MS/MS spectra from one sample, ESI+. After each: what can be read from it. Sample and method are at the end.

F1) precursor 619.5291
strong (>30%): 527.482 [C36H63O2+ (C3H8O3 lost)] 545.493 [C36H65O3+ (C3H6O2 lost)] 601.519 [C39H69O4+ (H2O lost)] 619.529 [precursor]
medium (5-30%): 95.085 [C7H11+] 97.101 [C7H13+] 109.101 [C8H13+] 111.117 [C8H15+] 121.101 [C9H13+] 123.117 [C9H15+] 135.117 [C10H15+] 263.237 [C18H31O+] 337.274 [C21H37O3+] 509.471 [C36H61O+]
Annotation: Ion C39H71O5+, likely [M+H]+ of C39H70O5; structure open. RT = 22.6 min

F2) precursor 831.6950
strong (>30%): 184.073 [C5H15NO4P+]
weak (<5%): 125.000
Annotation: Ion C47H96N2O7P+, likely [M+H]+ of C47H95N2O7P; structure open. RT = 22.5 min

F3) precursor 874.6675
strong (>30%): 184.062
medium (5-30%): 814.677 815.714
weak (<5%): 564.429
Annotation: Tentative composition C52H93NO7P+. This scan alone may not settle the call. Some main peaks are unassigned, so the spectrum may be mixed. RT = 22.6 min

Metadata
Organism: Homo sapiens
Acquired on: LTQ Velos ETD
Study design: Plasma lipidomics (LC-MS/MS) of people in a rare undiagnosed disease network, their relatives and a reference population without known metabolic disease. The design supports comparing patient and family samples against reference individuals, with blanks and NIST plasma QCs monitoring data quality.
Method: LC-MS/MS lipidomics positive mode
Material: blood plasma
Clinical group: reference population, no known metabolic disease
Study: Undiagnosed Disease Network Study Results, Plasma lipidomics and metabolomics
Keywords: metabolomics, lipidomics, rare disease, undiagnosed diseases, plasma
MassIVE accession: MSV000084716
